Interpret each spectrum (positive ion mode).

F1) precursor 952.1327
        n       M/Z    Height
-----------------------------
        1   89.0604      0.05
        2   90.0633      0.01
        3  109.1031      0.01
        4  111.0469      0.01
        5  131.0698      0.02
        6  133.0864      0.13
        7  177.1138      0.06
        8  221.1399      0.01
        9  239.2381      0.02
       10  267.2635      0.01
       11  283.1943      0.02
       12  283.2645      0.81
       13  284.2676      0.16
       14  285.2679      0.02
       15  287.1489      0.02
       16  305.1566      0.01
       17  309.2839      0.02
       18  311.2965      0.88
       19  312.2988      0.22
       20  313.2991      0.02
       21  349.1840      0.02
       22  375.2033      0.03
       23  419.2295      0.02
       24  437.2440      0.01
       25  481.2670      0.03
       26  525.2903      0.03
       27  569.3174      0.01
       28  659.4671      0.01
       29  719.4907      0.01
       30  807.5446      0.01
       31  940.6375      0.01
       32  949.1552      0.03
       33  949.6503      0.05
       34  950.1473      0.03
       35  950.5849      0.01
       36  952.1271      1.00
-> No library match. Formula: undetermined. Small ions: 89.0604 C4H9O2+. Observed at 690 s.

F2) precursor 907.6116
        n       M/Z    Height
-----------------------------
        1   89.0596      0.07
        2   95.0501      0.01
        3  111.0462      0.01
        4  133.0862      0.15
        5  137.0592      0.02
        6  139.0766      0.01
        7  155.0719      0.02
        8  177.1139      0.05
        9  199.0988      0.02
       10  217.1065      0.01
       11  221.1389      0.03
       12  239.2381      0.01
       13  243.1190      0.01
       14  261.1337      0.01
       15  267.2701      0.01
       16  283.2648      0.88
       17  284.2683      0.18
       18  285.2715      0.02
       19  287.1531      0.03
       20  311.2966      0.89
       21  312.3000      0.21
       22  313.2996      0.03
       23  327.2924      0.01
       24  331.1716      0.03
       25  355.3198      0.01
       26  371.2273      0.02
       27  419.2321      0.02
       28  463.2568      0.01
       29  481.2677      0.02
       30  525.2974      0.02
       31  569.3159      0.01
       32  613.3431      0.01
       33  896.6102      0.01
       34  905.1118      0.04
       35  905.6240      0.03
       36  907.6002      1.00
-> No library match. Formula: undetermined. Small ions: 89.0596 C4H9O2+. Observed at 691 s.

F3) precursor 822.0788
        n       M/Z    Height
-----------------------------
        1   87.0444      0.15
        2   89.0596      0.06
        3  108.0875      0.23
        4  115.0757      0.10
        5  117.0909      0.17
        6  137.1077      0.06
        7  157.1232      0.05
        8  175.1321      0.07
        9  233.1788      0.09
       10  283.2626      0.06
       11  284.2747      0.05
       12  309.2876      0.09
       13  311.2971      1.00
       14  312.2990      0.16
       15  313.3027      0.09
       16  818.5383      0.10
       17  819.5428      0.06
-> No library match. Formula: undetermined. Small ions: 137.1077 C8H13N2+, 117.0909 C6H13O2+, 115.0757 C6H11O2+, 89.0596 C4H9O2+, 87.0444 C4H7O2+. Observed at 617 s.

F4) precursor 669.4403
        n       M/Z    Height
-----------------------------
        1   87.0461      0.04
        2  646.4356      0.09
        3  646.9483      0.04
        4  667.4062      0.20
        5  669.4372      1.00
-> Ion formula probably C40H61O8+. A better scan would help confirm this. Observed at 558 s.

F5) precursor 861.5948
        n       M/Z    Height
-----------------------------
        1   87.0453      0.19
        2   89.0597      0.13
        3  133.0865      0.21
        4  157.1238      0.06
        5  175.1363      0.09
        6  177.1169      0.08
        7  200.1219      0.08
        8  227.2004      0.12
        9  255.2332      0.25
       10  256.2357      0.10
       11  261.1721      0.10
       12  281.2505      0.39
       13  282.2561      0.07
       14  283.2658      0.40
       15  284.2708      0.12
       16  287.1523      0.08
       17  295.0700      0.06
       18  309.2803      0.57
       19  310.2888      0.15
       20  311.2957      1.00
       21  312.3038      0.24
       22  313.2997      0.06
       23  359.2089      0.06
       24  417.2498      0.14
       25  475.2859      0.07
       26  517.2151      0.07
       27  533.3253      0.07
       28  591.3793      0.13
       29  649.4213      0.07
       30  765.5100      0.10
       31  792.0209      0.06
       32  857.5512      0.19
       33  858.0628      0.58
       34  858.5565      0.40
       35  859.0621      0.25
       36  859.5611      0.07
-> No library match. Formula: undetermined. Small ions: 89.0597 C4H9O2+. Observed at 629 s.

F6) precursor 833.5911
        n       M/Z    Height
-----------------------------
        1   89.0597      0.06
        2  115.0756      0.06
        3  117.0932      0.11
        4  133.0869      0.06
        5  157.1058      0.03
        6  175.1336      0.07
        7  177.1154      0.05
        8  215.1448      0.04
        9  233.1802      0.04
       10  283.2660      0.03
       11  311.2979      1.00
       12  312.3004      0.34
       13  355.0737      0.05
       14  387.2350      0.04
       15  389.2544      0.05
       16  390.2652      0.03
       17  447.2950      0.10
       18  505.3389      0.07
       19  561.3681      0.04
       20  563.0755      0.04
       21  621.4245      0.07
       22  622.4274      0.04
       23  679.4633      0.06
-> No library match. Formula: undetermined. Small ions: 115.0756 C6H11O2+, 89.0597 C4H9O2+. Observed at 604 s.

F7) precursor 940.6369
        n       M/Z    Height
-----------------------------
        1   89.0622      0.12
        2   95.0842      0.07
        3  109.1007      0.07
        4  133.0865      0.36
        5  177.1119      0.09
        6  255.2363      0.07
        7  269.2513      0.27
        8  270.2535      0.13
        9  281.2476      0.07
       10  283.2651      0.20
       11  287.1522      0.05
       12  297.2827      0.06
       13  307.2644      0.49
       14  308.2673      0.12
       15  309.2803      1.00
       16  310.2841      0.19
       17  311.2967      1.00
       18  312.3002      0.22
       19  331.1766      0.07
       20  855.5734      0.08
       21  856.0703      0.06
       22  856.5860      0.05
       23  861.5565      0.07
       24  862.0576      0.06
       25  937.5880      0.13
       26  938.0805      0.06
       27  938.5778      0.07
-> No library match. Formula: undetermined. Small ions: 109.1007 C8H13+. Observed at 635 s.

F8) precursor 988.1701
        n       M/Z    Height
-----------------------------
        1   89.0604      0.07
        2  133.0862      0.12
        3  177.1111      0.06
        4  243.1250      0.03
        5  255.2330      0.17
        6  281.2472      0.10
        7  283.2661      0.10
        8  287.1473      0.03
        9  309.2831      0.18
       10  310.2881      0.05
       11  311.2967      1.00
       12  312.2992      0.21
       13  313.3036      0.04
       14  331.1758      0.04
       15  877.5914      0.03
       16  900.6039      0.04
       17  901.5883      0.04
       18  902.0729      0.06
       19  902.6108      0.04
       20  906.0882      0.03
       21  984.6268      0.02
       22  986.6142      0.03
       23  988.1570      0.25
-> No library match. Formula: undetermined. Small ions: 89.0604 C4H9O2+. Observed at 622 s.

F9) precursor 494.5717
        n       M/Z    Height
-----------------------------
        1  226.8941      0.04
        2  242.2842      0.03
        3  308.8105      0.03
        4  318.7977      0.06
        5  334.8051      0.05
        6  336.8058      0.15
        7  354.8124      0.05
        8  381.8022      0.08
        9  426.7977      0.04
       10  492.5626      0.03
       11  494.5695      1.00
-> Likely inorganic or metal-containing ion. Estimated probability 0.80. Observed at 608 s.

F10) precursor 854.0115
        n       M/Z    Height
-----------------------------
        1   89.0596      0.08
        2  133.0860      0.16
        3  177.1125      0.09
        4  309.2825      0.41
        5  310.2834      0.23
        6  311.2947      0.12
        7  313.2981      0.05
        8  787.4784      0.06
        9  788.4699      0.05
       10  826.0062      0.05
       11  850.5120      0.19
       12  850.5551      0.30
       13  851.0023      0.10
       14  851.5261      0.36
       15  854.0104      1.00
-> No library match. Formula: undetermined. Small ions: 89.0596 C4H9O2+. Commonly read as 89.0596 (polyethylene glycol unit), though other structures fit. Observed at 466 s.

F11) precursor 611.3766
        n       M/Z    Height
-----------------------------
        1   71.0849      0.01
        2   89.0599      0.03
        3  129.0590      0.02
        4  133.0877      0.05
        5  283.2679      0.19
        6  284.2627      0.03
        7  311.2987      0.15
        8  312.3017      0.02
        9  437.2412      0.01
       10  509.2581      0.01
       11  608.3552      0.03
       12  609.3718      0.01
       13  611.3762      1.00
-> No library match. Formula: undetermined. Small ions: 89.0599 C4H9O2+, 71.0849 C5H11+. Commonly read as 89.0599 (polyethylene glycol unit), though other structures fit. Observed at 483 s.

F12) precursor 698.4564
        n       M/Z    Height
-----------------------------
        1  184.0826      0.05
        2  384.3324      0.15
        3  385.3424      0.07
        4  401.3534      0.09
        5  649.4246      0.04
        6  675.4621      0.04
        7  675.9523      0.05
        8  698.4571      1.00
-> Likely siloxane background ion. A better scan would help confirm this. Estimated probability 0.93. Observed at 569 s.

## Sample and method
Sample origin: Leptospira
Mass spectrometer: maXis
Method: C18 LC-MS/MS positive mode, maXis
Strain: Paris
Medium: medium with vitamin B12
Title: Leptospira-media-test
Tags: Leptospira media
